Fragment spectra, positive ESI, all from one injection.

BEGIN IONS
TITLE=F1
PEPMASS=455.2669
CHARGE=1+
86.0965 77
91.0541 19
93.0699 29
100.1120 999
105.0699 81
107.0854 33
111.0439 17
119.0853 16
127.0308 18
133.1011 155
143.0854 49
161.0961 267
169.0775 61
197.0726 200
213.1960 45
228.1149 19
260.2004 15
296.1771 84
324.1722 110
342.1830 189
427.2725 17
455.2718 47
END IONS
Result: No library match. No confident formula. Low-mass fragments fit 133.1011 C10H13+, 105.0699 C8H9+, 100.1120 C6H14N+, 86.0965 C5H12N+. Observed at 10.2 min.

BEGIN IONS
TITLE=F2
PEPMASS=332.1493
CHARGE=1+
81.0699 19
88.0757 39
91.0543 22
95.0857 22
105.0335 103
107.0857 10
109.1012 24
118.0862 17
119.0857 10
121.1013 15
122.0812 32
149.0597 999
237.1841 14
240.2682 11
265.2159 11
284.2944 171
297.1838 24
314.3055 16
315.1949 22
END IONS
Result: Likely Diethylene glycol dibenzoate, O=C(OCCOCCOC(=O)c1ccccc1)c1ccccc1 (C18H18O5, [M+NH4]+). Class: Benzene and substituted derivatives. Observed at 10.0 min.
Fragment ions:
- 149.0597 C9H9O2+ (piece *CCOC(=O)c1ccccc1)
- 105.0335 C7H5O+ benzoyl
Structure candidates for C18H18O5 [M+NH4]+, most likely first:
- 0.89 Diethylene glycol dibenzoate, O=C(OCCOCCOC(=O)c1ccccc1)c1ccccc1
- 0.11 something else

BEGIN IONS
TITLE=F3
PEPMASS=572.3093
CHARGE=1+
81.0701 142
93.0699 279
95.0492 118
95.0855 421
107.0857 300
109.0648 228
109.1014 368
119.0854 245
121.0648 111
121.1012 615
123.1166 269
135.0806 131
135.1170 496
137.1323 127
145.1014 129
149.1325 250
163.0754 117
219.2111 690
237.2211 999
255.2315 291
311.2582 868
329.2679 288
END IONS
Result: Likely the lipid SQMG 16:1 (C25H46O11S, [M+NH4]+). Observed at 10.0 min.
Fragment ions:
- 329.2679 C19H37O4+
- 311.2582 C19H35O3+
- 255.2315 C16H31O2+
- 237.2211 C16H29O+
- 219.2111 C16H27+
- 163.0754 C10H11O2+
- 149.1325 C11H17+
- 145.1014 C11H13+
- 137.1323 C10H17+
- 135.1170 C10H15+
- 135.0806 C9H11O+
- 123.1166 C9H15+
- 121.1012 C9H13+
- 121.0648 C8H9O+
- 119.0854 C9H11+
- 109.1014 C8H13+
- 109.0648 C7H9O+
- 107.0857 C8H11+
- 95.0855 C7H11+
- 95.0492 C6H7O+
- 93.0699 C7H9+
- 81.0701 C6H9+

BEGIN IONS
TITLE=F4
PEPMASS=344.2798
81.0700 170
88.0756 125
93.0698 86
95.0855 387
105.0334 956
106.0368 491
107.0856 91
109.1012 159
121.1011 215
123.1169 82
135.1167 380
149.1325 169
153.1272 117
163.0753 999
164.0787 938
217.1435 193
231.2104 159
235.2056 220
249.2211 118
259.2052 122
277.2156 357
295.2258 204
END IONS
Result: C19H38NO4+; most likely C19H34O4 as [M+NH4]+. No structure assigned. A better scan would help confirm this. Observed at 10.3 min.
Fragment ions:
- 295.2258 C18H31O3+ loss of CH7NO
- 277.2156 C18H29O2+ loss of CH9NO2
- 259.2052 C18H27O+ loss of CH11NO3
- 249.2211 C17H29O+ loss of C2H9NO3
- 235.2056 C16H27O+ loss of C3H11NO3
- 231.2104 C17H27+ loss of C2H11NO4
- 217.1435 C11H21O4+ loss of C8H17N
- 163.0753 C10H11O2+ loss of C9H27NO2
- 153.1272 C10H17O+ loss of C9H21NO3
- 149.1325 C11H17+ loss of C8H21NO4
- 135.1167 C10H15+
- 123.1169 C9H15+
- 121.1011 C9H13+
- 109.1012 C8H13+
- 107.0856 C8H11+
- 105.0334 C7H5O+
- 95.0855 C7H11+
- 93.0698 C7H9+
- 81.0700 C6H9+

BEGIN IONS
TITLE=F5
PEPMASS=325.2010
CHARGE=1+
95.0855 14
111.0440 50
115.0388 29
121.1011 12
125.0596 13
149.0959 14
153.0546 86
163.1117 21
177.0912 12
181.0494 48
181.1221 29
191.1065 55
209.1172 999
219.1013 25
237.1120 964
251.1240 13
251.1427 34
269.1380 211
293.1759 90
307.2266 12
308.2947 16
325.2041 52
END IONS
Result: C18H29O5+; most likely C18H28O5 as [M+H]+. No structure assigned. Observed at 10.1 min.
Fragment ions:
- 325.2041 precursor
- 293.1759 C17H25O4+ loss of CH4O
- 269.1380 C14H21O5+ loss of C4H8
- 237.1120 C13H17O4+ loss of C5H12O
- 209.1172 C12H17O3+ loss of C6H12O2
- 191.1065 C12H15O2+ loss of C6H14O3
- 181.0494 C9H9O4+ loss of C9H20O
- 153.0546 C8H9O3+ loss of C10H20O2
- 111.0440 C6H7O2+

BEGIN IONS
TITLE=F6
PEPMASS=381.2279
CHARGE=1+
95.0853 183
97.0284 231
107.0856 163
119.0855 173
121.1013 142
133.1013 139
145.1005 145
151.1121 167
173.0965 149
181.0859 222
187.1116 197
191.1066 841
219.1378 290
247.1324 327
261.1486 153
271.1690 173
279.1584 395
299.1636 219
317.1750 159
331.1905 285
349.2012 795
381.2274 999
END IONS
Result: C21H33O6+; most likely C21H32O6 as [M+H]+. No structure assigned. Observed at 10.1 min.
Fragment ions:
- 381.2274 precursor
- 349.2012 C20H29O5+ loss of CH4O
- 331.1905 C20H27O4+ loss of CH6O2
- 317.1750 C19H25O4+ loss of C2H8O2
- 299.1636 C19H23O3+ loss of C2H10O3
- 279.1584 C16H23O4+ loss of C5H10O2
- 271.1690 C18H23O2+ loss of C3H10O4
- 261.1486 C16H21O3+ loss of C5H12O3
- 247.1324 C15H19O3+ loss of C6H14O3
- 219.1378 C14H19O2+ loss of C7H14O4
- 191.1066 C12H15O2+ loss of C9H18O4
- 187.1116 C13H15O+ loss of C8H18O5
- 181.0859 C10H13O3+
- 173.0965 C12H13O+
- 151.1121 C10H15O+
- 145.1005 C11H13+
- 133.1013 C10H13+
- 121.1013 C9H13+
- 119.0855 C9H11+
- 107.0856 C8H11+
- 97.0284 C5H5O2+
- 95.0853 C7H11+

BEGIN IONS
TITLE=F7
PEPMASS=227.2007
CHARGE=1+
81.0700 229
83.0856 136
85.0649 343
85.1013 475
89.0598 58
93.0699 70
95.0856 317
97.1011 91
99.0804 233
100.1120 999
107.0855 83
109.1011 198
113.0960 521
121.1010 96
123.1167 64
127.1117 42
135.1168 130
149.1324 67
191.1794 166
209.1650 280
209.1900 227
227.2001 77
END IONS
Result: C14H27O2+; most likely C14H26O2 as [M+H]+. No structure assigned. Observed at 10.2 min.
Fragment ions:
- 227.2001 precursor
- 209.1900 C14H25O+ loss of H2O
- 191.1794 C14H23+ loss of 2 H2O
- 149.1324 C11H17+ loss of C3H10O2
- 127.1117 C8H15O+ loss of C6H12O
- 123.1167 C9H15+ loss of C5H12O2
- 121.1010 C9H13+ loss of C5H14O2
- 113.0960 C7H13O+ loss of C7H14O
- 109.1011 C8H13+ loss of C6H14O2
- 107.0855 C8H11+ loss of C6H16O2
- 99.0804 C6H11O+ loss of C8H16O
- 97.1011 C7H13+ loss of C7H14O2
- 95.0856 C7H11+ loss of C7H16O2
- 93.0699 C7H9+ loss of C7H18O2
- 85.1013 C6H13+ loss of C8H14O2
- 85.0649 C5H9O+ loss of C9H18O
- 83.0856 C6H11+ loss of C8H16O2
- 81.0700 C6H9+ loss of C8H18O2

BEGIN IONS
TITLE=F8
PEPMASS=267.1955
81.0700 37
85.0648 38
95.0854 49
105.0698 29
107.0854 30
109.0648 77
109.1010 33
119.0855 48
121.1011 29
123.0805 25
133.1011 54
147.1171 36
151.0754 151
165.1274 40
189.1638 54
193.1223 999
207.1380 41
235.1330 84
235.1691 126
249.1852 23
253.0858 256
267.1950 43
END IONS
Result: Composition C16H27O3+; not identified further. A better scan would help confirm this. Observed at 10.1 min.
Fragment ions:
- 267.1950 precursor
- 235.1691 C15H23O2+ loss of CH4O
- 207.1380 C13H19O2+ loss of C3H8O
- 193.1223 C12H17O2+ loss of C4H10O
- 189.1638 C14H21+ loss of C2H6O3
- 151.0754 C9H11O2+ loss of C7H16O
- 133.1011 C10H13+ loss of C6H14O3
- 119.0855 C9H11+ loss of C7H16O3
- 109.0648 C7H9O+ loss of C9H18O2
- 95.0854 C7H11+ loss of C9H16O3
Structure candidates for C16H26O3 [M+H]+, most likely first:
- 0.14 COC(=O)C=C(C)CCC=C(C)CCC1OC1(C)C
- 0.04 3,4-Dimethyl-5-propyl-2-furanheptanoic acid, CCCc1oc(CCCCCCC(=O)O)c(C)c1C
- 0.82 something else

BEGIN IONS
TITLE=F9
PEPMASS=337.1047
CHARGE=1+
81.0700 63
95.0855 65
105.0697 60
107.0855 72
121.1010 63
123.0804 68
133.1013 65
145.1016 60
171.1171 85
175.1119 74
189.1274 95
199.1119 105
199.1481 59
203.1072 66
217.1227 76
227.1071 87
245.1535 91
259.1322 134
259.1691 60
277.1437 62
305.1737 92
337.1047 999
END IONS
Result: Composition C18H18NaO5+; not identified further. Class: Benzene and substituted derivatives. This ion alone may not settle the call. Observed at 10.0 min.
Fragment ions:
- 337.1047 precursor
- 227.1071 C15H15O2+ loss of C3H3NaO3
- 217.1227 C14H17O2+ loss of C4HNaO3
- 203.1072 C13H15O2+ loss of C5H3NaO3
- 199.1119 C14H15O+ loss of C4H3NaO4
- 175.1119 C12H15O+ loss of C6H3NaO4
- 171.1171 C13H15+ loss of C5H3NaO5
- 145.1016 C11H13+ loss of C7H5NaO5
- 133.1013 C10H13+
- 123.0804 C8H11O+
- 121.1010 C9H13+
- 107.0855 C8H11+
- 105.0697 C8H9+
- 95.0855 C7H11+
- 81.0700 C6H9+

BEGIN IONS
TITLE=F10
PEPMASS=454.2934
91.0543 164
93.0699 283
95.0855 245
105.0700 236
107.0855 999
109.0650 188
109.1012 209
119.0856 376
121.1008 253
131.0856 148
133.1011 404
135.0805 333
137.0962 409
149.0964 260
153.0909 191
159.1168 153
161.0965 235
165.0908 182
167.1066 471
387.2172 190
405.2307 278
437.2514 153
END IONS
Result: A weak lead: LPE 16:0, C21H44NO7P, [M+H]+. A better scan would help confirm this. Observed at 10.2 min.
Fragment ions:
- 167.1066 C10H15O2+
- 165.0908 C10H13O2+
- 161.0965 C11H13O+
- 159.1168 C12H15+
- 153.0909 C9H13O2+
- 149.0964 C10H13O+
- 137.0962 C9H13O+
- 135.0805 C9H11O+
- 133.1011 C10H13+
- 131.0856 C10H11+
- 121.1008 C9H13+
- 119.0856 C9H11+
- 109.1012 C8H13+
- 109.0650 C7H9O+
- 107.0855 C8H11+
- 105.0700 C8H9+
- 95.0855 C7H11+
- 93.0699 C7H9+
- 91.0543 C7H7+

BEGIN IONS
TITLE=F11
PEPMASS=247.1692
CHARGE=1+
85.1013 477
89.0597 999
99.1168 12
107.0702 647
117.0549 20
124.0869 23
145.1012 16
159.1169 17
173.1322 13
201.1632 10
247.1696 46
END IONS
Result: C16H23O2+; most likely C16H22O2 as [M+H]+. No structure assigned. Observed at 10.4 min.
Fragment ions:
- 247.1696 precursor
- 85.1013 C6H13+ loss of C10H10O2

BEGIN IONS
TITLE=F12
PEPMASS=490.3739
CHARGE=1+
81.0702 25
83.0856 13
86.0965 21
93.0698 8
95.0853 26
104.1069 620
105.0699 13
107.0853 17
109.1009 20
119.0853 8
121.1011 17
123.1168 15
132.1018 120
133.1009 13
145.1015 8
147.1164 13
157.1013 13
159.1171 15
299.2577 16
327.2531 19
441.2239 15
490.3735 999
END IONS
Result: Tentatively LDGCC 16:0, CCCCCCCCCCCCCCCC(=O)OCC(O)COC(OCC[N+](C)(C)C)C(=O)[O-] or a related isomer (C26H51NO7, [M+H]+). Observed at 10.3 min.
Fragment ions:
- 490.3735 precursor
- 132.1018 C6H14NO2+
- 104.1069 C5H14NO+
- 95.0853 C7H11+
- 81.0702 C6H9+
Structure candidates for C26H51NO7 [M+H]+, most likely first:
- 0.69 LDGCC 16:0, CCCCCCCCCCCCCCCC(=O)OCC(O)COC(OCC[N+](C)(C)C)C(=O)[O-]
- 0.31 something else

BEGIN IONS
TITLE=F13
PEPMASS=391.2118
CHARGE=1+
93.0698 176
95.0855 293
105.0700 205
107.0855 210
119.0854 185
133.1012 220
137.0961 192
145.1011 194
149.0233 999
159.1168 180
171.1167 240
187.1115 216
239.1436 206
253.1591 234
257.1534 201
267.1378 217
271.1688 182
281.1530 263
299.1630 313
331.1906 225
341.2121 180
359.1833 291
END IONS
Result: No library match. Formula candidates: C22H31O6+ 0.83. Under C22H31O6+: assigned ions: 359.1833 C21H27O5+, 331.1906 C20H27O4+, 299.1630 C19H23O3+, 281.1530 C19H21O2+, 271.1688 C18H23O2+, 257.1534 C17H21O2+, 253.1591 C18H21O+, 239.1436 C17H19O+, 187.1115 C13H15O+, 171.1167 C13H15+, 159.1168 C12H15+, 149.0233 C8H5O3+, 145.1011 C11H13+, 137.0961 C9H13O+, 133.1012 C10H13+, 119.0854 C9H11+, 107.0855 C8H11+, 105.0700 C8H9+, 95.0855 C7H11+, 93.0698 C7H9+. Mass differences fit C2H4O2 to 331.1906. Observed at 10.1 min.

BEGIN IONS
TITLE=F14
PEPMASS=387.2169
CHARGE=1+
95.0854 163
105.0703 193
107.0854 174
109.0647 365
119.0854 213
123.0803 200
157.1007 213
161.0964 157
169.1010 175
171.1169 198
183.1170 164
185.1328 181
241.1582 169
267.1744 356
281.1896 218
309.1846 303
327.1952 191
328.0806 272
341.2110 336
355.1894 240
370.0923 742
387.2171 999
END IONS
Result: Composition C23H31O5+; not identified further. Observed at 10.0 min.
Fragment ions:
- 387.2171 precursor
- 355.1894 C22H27O4+ loss of CH4O
- 341.2110 C22H29O3+ loss of CH2O2
- 327.1952 C21H27O3+ loss of C2H4O2
- 309.1846 C21H25O2+ loss of C2H6O3
- 281.1896 C20H25O+ loss of C3H6O4
- 267.1744 C19H23O+ loss of C4H8O4
- 241.1582 C17H21O+ loss of C6H10O4
- 185.1328 C14H17+
- 183.1170 C14H15+
- 171.1169 C13H15+
- 169.1010 C13H13+
- 161.0964 C11H13O+
- 157.1007 C12H13+
- 123.0803 C8H11O+
- 119.0854 C9H11+
- 109.0647 C7H9O+
- 107.0854 C8H11+
- 105.0703 C8H9+
- 95.0854 C7H11+

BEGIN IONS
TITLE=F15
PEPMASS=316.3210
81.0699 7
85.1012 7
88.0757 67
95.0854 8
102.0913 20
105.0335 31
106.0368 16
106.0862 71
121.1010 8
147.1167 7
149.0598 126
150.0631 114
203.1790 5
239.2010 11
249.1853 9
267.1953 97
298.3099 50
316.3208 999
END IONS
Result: Composition C19H42NO2+; not identified further. Observed at 9.9 min.

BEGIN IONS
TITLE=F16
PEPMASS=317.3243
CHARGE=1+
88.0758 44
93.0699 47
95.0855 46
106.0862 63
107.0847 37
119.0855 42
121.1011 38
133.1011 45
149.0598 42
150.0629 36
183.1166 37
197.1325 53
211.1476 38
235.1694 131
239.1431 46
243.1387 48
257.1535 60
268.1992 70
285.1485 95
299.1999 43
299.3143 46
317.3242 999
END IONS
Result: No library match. No confident formula. Mass differences fit H2O to 299.3143. Low-mass fragments fit 107.0847 C8H11+, 106.0862 C4H12NO2+, 95.0855 C7H11+, 93.0699 C7H9+, 88.0758 C4H10NO+. Observed at 9.9 min.

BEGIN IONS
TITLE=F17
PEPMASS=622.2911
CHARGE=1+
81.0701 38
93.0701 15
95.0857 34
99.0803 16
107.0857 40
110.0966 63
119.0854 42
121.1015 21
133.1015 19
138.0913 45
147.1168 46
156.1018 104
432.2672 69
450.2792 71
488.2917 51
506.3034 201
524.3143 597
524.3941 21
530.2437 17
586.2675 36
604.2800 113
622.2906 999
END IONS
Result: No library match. No confident formula. Mass differences fit H2O to 604.2800, H3PO4 to 524.3143. Low-mass fragments fit 147.1168 C11H15+, 119.0854 C9H11+, 110.0966 C7H12N+, 107.0857 C8H11+, 95.0857 C7H11+, 81.0701 C6H9+. Observed at 10.2 min.

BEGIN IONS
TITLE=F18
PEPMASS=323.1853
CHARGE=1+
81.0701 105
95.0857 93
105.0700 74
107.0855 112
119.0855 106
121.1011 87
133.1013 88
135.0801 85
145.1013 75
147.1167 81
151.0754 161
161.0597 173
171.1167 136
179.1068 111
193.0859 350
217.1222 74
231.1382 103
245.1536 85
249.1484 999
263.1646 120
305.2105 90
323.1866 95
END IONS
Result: C18H27O5+; most likely C18H26O5 as [M+H]+. No structure assigned. Observed at 10.1 min.
Fragment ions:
- 323.1866 precursor
- 263.1646 C16H23O3+ loss of C2H4O2
- 249.1484 C15H21O3+ loss of C3H6O2
- 245.1536 C16H21O2+ loss of C2H6O3
- 231.1382 C15H19O2+ loss of C3H8O3
- 217.1222 C14H17O2+ loss of C4H10O3
- 193.0859 C11H13O3+ loss of C7H14O2
- 179.1068 C11H15O2+ loss of C7H12O3
- 171.1167 C13H15+ loss of C5H12O5
- 161.0597 C10H9O2+ loss of C8H18O3
- 151.0754 C9H11O2+ loss of C9H16O3
- 147.1167 C11H15+ loss of C7H12O5
- 145.1013 C11H13+ loss of C7H14O5
- 135.0801 C9H11O+ loss of C9H16O4
- 133.1013 C10H13+ loss of C8H14O5
- 121.1011 C9H13+
- 119.0855 C9H11+
- 107.0855 C8H11+
- 105.0700 C8H9+
- 95.0857 C7H11+
- 81.0701 C6H9+

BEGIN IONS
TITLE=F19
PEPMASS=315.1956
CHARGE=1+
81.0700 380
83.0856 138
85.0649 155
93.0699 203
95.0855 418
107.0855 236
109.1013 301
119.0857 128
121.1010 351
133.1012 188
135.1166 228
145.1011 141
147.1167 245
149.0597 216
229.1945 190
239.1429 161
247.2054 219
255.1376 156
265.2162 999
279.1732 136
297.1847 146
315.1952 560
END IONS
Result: Composition C20H27O3+; not identified further. Observed at 10.1 min.
Fragment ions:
- 315.1952 precursor
- 297.1847 C20H25O2+ loss of H2O
- 279.1732 C20H23O+ loss of 2 H2O
- 255.1376 C17H19O2+ loss of C3H8O
- 239.1429 C17H19O+ loss of C3H8O2
- 229.1945 C17H25+ loss of C3H2O3
- 149.0597 C9H9O2+ loss of C11H18O
- 147.1167 C11H15+ loss of C9H12O3
- 145.1011 C11H13+ loss of C9H14O3
- 135.1166 C10H15+ loss of C10H12O3
- 133.1012 C10H13+ loss of C10H14O3
- 121.1010 C9H13+ loss of C11H14O3
- 119.0857 C9H11+ loss of C11H16O3
- 109.1013 C8H13+
- 107.0855 C8H11+
- 95.0855 C7H11+
- 93.0699 C7H9+
- 85.0649 C5H9O+
- 83.0856 C6H11+
- 81.0700 C6H9+

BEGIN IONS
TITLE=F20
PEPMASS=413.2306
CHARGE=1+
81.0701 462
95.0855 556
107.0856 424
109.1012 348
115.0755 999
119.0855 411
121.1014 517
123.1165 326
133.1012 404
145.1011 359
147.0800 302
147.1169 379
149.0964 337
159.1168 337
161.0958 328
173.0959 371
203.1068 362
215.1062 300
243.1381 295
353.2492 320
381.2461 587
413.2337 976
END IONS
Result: Tentative composition C25H33O5+. This ion alone may not settle the call. Observed at 10.2 min.
Fragment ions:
- 413.2337 precursor
- 243.1381 C16H19O2+ loss of C9H14O3
- 215.1062 C14H15O2+ loss of C11H18O3
- 203.1068 C13H15O2+
- 173.0959 C12H13O+
- 161.0958 C11H13O+
- 159.1168 C12H15+
- 149.0964 C10H13O+
- 147.1169 C11H15+
- 147.0800 C10H11O+
- 145.1011 C11H13+
- 133.1012 C10H13+
- 123.1165 C9H15+
- 121.1014 C9H13+
- 119.0855 C9H11+
- 115.0755 C6H11O2+
- 109.1012 C8H13+
- 107.0856 C8H11+
- 95.0855 C7H11+
- 81.0701 C6H9+

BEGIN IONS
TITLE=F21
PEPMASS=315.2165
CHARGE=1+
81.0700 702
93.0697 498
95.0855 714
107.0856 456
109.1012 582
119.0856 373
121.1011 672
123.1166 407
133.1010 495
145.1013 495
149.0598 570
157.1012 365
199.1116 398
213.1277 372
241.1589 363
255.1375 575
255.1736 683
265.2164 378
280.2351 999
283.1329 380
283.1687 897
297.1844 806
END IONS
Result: Tentative composition C17H31O5+. This ion alone may not settle the call. Observed at 10.3 min.
Fragment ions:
- 213.1277 C15H17O+ loss of C2H14O4
- 199.1116 C14H15O+ loss of C3H16O4
- 157.1012 C12H13+ loss of C5H18O5
- 149.0598 C9H9O2+ loss of C8H22O3
- 145.1013 C11H13+ loss of C6H18O5
- 133.1010 C10H13+ loss of C7H18O5
- 123.1166 C9H15+ loss of C8H16O5
- 121.1011 C9H13+ loss of C8H18O5
- 119.0856 C9H11+ loss of C8H20O5
- 109.1012 C8H13+
- 107.0856 C8H11+
- 95.0855 C7H11+
- 93.0697 C7H9+
- 81.0700 C6H9+

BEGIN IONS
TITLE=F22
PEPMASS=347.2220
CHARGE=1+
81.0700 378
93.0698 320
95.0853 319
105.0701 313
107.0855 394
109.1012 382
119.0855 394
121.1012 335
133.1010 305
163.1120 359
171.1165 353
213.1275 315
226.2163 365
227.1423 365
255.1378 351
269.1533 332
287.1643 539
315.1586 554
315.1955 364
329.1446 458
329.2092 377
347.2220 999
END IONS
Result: Tentative composition C21H31O4+. Observed at 10.0 min.
Fragment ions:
- 347.2220 precursor
- 329.2092 C21H29O3+ loss of H2O
- 315.1955 C20H27O3+ loss of CH4O
- 287.1643 C18H23O3+ loss of C3H8O
- 269.1533 C18H21O2+ loss of C3H10O2
- 227.1423 C16H19O+ loss of C5H12O3
- 213.1275 C15H17O+ loss of C6H14O3
- 171.1165 C13H15+ loss of C8H16O4
- 163.1120 C11H15O+ loss of C10H16O3
- 133.1010 C10H13+
- 121.1012 C9H13+
- 119.0855 C9H11+
- 109.1012 C8H13+
- 107.0855 C8H11+
- 105.0701 C8H9+
- 95.0853 C7H11+
- 93.0698 C7H9+
- 81.0700 C6H9+

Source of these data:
Source given for the study: environmental samples
Acquired on: Q Exactive
This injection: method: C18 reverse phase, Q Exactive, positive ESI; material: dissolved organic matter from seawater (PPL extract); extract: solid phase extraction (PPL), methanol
Dataset: Lab ETNP 2017 and 2018
Keywords: DOM, marine metabolomes
Accession: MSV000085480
